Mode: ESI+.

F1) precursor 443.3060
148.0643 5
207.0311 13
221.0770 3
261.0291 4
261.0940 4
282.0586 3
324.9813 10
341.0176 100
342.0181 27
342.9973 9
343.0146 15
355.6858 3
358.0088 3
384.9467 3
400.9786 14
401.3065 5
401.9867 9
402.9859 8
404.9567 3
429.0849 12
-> Reads as siloxane background ion. RT 488 s.

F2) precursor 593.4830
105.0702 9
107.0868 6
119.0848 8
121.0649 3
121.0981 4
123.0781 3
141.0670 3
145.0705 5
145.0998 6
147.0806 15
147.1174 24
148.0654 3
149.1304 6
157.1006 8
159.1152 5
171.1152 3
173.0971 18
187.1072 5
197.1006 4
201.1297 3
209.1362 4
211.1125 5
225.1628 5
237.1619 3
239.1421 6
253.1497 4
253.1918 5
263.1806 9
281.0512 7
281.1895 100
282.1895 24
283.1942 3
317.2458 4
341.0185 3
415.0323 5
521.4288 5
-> Not annotated. RT 489 s.

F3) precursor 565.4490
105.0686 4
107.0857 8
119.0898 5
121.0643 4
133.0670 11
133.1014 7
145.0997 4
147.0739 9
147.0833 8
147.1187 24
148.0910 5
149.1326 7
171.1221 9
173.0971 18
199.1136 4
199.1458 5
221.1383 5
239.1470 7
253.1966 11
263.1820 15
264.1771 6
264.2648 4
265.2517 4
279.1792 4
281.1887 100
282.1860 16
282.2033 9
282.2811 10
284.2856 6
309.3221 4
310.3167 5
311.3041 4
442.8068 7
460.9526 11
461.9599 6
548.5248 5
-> No annotation. RT 483 s.

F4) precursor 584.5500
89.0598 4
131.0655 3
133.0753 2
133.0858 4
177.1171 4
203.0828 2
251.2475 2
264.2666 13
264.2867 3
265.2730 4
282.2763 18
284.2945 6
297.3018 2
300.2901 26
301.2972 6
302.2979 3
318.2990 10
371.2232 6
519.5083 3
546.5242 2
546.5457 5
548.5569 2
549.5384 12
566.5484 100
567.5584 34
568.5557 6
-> Reads as inorganic or metal-containing ion. This scan alone may not settle the call. RT 487 s.

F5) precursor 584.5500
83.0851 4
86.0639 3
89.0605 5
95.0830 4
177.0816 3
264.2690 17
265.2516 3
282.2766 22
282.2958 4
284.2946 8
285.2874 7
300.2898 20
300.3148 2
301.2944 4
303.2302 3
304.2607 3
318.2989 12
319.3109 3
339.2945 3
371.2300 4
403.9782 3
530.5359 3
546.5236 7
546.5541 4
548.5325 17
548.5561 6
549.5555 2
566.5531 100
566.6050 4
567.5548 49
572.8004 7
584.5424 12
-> Reads as inorganic or metal-containing ion. This scan alone may not settle the call. RT 487 s.

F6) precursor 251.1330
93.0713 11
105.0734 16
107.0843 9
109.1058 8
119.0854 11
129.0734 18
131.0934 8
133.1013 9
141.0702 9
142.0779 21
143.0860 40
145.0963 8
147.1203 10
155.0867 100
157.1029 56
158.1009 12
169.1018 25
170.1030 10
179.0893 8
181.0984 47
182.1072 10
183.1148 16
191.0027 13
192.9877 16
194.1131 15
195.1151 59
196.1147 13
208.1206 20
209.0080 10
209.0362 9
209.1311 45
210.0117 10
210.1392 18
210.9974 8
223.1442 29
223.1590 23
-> No annotation. RT 487 s.

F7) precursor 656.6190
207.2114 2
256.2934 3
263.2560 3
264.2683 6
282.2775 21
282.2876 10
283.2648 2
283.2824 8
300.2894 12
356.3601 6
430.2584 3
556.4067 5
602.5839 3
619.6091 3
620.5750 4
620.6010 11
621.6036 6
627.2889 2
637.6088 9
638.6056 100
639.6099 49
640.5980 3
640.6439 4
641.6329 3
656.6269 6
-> Ion formula probably C40H82NO5+. This scan alone may not settle the call. RT 486 s.

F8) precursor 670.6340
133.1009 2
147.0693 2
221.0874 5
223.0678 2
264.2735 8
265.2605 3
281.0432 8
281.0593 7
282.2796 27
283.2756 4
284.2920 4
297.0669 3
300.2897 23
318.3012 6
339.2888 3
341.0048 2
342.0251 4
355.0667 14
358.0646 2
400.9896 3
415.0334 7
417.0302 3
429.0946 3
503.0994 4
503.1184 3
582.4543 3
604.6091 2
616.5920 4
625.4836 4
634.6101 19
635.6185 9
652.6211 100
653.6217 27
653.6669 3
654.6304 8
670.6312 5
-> Ion formula probably C41H84NO5+. This spectrum alone may not be enough to confirm it. RT 483 s.

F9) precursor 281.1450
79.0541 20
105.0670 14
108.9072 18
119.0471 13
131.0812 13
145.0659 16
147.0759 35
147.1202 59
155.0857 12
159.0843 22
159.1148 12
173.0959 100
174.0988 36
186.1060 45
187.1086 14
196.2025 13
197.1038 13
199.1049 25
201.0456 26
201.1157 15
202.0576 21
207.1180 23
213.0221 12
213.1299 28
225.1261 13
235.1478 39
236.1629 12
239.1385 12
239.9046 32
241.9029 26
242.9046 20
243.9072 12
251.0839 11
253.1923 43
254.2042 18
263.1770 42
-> Unassigned. RT 482 s.

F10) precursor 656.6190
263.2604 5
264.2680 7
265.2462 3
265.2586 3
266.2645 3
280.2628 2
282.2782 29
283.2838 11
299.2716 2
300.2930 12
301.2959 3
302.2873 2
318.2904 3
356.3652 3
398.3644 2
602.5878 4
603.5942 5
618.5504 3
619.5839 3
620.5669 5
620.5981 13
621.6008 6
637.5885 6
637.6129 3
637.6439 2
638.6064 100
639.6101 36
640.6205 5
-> Ion formula probably C40H82NO5+. This scan alone may not settle the call. RT 487 s.

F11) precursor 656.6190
133.0850 3
165.1647 2
235.0994 3
264.2708 8
265.2525 2
265.2664 3
282.2600 2
282.2809 35 C18H36NO+
283.2818 4
300.2893 6 C18H38NO2+
301.2882 3
318.3083 5
375.2520 4
396.4213 2
557.4127 3
590.5920 2
602.5916 6
620.6019 12 C40H78NO3+ loss of 2 H2O
621.5866 4
621.6162 3
637.5872 11
637.6179 6
638.6112 100 C40H80NO4+ loss of H2O
639.6111 50
640.6133 14
656.6182 9 C40H82NO5+ precursor
-> Likely formula C40H81NO5 ([M+H]+, ion C40H82NO5+). This scan alone may not settle the call. RT 487 s.

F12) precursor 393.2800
107.0839 6
133.1015 6 C10H13+
141.0717 5
155.0860 18 C12H11+
157.1011 13 C12H13+
169.0993 6
181.1020 23 C14H13+
183.1156 5
195.1174 20 C15H15+
199.1104 5
207.1173 4 C16H15+
209.1308 15
211.1472 7
223.1484 18 C17H19+
227.1371 7
235.1506 5
236.1537 7
237.1649 7 C18H21+
239.1822 6
249.1622 28
251.1798 100 C19H23+
252.1824 18
263.1825 6
267.1758 11 C19H23O+
268.1815 7
269.1884 8
269.2274 6 C20H29+
283.2448 7
284.2445 5
291.2115 26 C22H27+
292.2148 9
305.2206 8
309.2180 22
335.2747 5 C25H35+ loss of C2H2O2
375.3039 51
376.3053 17
-> Ion formula probably C27H37O2+. This scan alone may not settle the call. RT 486 s.

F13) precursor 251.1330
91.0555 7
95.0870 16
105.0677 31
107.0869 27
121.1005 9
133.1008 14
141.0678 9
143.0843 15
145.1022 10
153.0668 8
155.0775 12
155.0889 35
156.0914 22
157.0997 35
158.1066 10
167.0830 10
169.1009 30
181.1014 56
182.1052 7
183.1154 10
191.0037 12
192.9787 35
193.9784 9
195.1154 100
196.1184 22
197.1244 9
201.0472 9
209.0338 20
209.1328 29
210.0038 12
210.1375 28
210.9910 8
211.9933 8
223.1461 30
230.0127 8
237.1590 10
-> No confident match or formula. RT 487 s.

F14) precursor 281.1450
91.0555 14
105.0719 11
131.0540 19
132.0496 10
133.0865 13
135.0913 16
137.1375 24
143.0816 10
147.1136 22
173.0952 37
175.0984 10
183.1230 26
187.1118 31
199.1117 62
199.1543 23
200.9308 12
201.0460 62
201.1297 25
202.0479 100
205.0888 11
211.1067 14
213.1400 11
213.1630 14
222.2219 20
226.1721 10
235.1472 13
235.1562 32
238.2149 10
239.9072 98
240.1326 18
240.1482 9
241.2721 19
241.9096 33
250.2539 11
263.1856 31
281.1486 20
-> Not annotated. RT 484 s.

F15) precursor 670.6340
264.2513 4
265.2552 3
265.2818 2
281.0521 7
282.2811 34
283.2859 9
298.2039 2
300.2911 8 C18H38NO2+
301.3024 2
302.2859 4 C21H36N+
339.3000 3
341.0263 4
355.0822 2
515.4049 2
617.5988 2
634.6050 10
634.6335 5
635.6205 4
652.6237 100 C41H82NO4+ loss of H2O
653.6236 31
653.6469 13
654.6076 3
654.6355 7
670.6362 10 C41H84NO5+ precursor
-> Tentatively the lipid Cer 41:0;O4 (C41H83NO5, [M+H]+). This scan alone may not settle the call. RT 484 s.

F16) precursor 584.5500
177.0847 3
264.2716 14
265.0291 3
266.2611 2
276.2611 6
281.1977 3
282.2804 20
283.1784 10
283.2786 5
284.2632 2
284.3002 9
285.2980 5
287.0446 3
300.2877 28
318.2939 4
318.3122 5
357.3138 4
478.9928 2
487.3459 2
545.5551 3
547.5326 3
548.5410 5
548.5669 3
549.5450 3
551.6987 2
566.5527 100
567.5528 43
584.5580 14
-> Reads as inorganic or metal-containing ion. This scan alone may not settle the call. RT 488 s.

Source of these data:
Acquired on: Xevo TQ MS
Run type: blank
Study: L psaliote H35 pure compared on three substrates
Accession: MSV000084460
